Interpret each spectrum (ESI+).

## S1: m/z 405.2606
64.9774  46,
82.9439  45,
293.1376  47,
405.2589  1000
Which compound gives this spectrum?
Best ion formula, uncertain: C22H38NaO5+. tR 10.7 min.

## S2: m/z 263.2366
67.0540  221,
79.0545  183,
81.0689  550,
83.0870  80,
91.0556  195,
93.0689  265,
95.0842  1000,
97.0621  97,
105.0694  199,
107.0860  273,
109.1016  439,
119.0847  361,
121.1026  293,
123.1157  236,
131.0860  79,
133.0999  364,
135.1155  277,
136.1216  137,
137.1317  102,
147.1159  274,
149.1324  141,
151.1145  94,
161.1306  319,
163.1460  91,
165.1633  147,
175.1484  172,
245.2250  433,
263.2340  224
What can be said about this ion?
The ion is C18H31O+. Class: Fatty Acyls. tR 6.6 min.
Assigned peaks: 67.0540 C5H7+ | 79.0545 C6H7+ | 81.0689 C6H9+ | 93.0689 C7H9+ | 95.0842 C7H11+ | 105.0694 C8H9+ | 107.0860 C8H11+ | 109.1016 C8H13+ | 119.0847 C9H11+ | 123.1157 C9H15+ | 133.0999 C10H13+ | 135.1155 C10H15+ | 137.1317 C10H17+ | 147.1159 C11H15+ | 149.1324 C11H17+ | 165.1633 C12H21+ loss of C6H10O | 245.2250 C18H29+ loss of H2O | 263.2340 C18H31O+ (precursor)

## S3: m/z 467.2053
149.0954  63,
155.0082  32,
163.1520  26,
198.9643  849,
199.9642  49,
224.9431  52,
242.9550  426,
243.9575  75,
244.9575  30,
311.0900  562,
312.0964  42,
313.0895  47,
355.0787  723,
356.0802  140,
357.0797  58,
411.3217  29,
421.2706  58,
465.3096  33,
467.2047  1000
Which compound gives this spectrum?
Tentative formulas, best first: C19H35N2O9S+ (71% of fragment height). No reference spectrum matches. tR 6.8 min.

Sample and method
Organism: Homo sapiens
Acquired on: maXis
Preparation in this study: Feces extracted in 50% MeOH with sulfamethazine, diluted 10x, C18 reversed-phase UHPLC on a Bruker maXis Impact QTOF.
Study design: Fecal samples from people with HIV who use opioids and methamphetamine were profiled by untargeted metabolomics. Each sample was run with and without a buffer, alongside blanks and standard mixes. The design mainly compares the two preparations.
Extract: 50% methanol
Treatment: no buffer
Material: feces
Clinical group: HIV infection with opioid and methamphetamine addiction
Method: C18 RP-UHPLC, Bruker maXis Impact
Project: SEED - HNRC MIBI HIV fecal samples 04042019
